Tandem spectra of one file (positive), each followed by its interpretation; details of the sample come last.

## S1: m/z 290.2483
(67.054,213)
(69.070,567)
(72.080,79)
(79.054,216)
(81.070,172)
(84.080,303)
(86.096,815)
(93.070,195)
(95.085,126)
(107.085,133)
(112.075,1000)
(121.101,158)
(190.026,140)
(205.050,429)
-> Tentatively the lipid FA 14:3 amide of piperidine (C19H31NO, [M+H]+). Estimated probability 0.59. RT 834 s.
Peak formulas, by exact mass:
- 67.054 = C5H7+
- 69.070 = C5H9+
- 72.080 = C4H10N+
- 79.054 = C6H7+
- 81.070 = C6H9+
- 84.080 = C5H10N+
- 86.096 = C5H12N+
- 93.070 = C7H9+ (loss of C12H23NO)
- 95.085 = C7H11+ (loss of C12H21NO)
- 107.085 = C8H11+ (loss of C11H21NO)
- 112.075 = C6H10NO+ (loss of C13H22)
- 121.101 = C9H13+ (loss of C10H19NO)

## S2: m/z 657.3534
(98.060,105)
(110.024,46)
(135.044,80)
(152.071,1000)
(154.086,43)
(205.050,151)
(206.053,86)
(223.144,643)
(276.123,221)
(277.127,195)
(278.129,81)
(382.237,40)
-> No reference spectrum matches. No confident formula. By mass alone: 152.071 C8H10NO2+, 98.060 C5H8NO+. RT 837 s.

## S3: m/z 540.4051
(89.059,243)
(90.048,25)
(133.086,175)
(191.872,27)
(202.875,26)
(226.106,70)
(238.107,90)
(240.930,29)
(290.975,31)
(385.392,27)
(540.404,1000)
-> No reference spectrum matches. No confident formula. By mass alone: 133.086 C6H13O3+, 89.059 C4H9O2+. Possible markers: 133.086 (polyethylene glycol unit), 89.059 (polyethylene glycol unit). RT 836 s.

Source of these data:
Organism or sample type: Piper
Mass spectrometer: Orbitrap ID-X
Preparation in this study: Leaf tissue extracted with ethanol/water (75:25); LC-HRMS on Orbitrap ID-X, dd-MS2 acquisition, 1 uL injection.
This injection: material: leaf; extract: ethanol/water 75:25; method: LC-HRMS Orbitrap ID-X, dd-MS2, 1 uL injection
Dataset: Piper Plants LC-HRMS Screening
Tags: Piper, Plants, DDA Acquisition, Alkaloids
